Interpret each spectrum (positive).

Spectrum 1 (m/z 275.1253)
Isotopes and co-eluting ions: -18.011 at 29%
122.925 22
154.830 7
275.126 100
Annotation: Ion formula probably C11H24KO5+. Another ion of the same compound would help confirm this. Eluted at 0.9 min. Collision energy 25.

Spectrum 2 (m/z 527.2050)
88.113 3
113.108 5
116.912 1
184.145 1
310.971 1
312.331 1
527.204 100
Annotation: By mass alone: 113.108 C6H13N2+, 88.113 C5H14N+. Eluted at 0.9 min. Collision energy 25.

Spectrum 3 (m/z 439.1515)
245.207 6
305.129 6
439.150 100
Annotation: Ion formula probably C23H28KO6+. Another ion of the same compound would help confirm this. Eluted at 0.9 min. Collision energy 25.

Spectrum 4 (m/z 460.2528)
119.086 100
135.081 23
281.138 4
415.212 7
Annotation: Ranked ion formulas (unconfirmed): C22H38NO9+, score 0.14. By mass alone: 135.081 C9H11O+, 119.086 C9H11+. The spectrum may be mixed. Eluted at 0.9 min. Collision energy 25.

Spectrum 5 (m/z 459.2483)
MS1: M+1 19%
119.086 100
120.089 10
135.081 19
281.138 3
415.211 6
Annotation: By mass alone: 135.081 C9H11O+, 119.086 C9H11+. Eluted at 0.9 min. Collision energy 25.

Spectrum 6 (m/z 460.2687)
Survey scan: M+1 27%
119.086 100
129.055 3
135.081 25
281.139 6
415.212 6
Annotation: Ranked ion formulas (unconfirmed): C26H38NO6+, score 0.51. By mass alone: 135.081 C9H11O+, 119.086 C9H11+. Eluted at 1.0 min. Collision energy 25.

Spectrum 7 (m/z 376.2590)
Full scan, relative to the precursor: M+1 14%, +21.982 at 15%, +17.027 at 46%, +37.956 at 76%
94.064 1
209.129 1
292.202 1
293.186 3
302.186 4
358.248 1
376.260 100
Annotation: The ion is C21H34N3O3+. Eluted at 1.0 min. Collision energy 25.

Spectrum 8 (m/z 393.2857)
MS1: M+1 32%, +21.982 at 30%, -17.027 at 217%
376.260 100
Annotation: The ion is C21H37N4O3+. Another ion of the same compound would help confirm this. Eluted at 1.0 min. Collision energy 25.

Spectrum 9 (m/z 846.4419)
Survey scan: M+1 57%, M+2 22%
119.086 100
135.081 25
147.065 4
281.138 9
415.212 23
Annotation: By mass alone: 135.081 C9H11O+, 119.086 C9H11+. Eluted at 1.0 min. Collision energy 25.

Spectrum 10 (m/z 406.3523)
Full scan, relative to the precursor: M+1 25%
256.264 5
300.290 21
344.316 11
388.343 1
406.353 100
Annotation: The ion is C22H48NO5+. Eluted at 1.0 min. Collision energy 25.

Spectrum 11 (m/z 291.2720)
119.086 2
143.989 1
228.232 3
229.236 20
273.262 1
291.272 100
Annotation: The ion is C16H36NO3+. What was isolated is the M+1 isotope of that ion. Eluted at 1.0 min. Collision energy 25.

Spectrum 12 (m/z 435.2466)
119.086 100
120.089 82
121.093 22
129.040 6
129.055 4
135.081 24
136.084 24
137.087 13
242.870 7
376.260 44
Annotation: By mass alone: 135.081 C9H11O+, 119.086 C9H11+. Eluted at 1.0 min. Collision energy 25.

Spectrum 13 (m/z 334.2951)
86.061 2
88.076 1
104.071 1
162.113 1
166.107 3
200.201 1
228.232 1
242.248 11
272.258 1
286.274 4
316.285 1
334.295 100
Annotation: Likely formula C18H39NO4 ([M+H]+, ion C18H40NO4+). Eluted at 1.0 min. Collision energy 25.

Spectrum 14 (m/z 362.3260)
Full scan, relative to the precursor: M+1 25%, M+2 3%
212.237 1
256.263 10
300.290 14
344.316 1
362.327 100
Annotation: The ion is C20H44NO4+. Eluted at 1.0 min. Collision energy 25.

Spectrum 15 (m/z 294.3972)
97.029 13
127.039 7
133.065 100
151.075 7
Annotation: No confident match or formula. Eluted at 1.1 min. Collision energy 25.

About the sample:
Mass spectrometer: Thermo Q Exactive Orbitrap
Sample metadata: run type: pooled QC; method: positive ion mode; chromatography: Reversed phase; ACQUITY UPLC CSH C18 (150 x 2.1mm,1.7um); material: Renal cancer cells (RCC4)
Dataset: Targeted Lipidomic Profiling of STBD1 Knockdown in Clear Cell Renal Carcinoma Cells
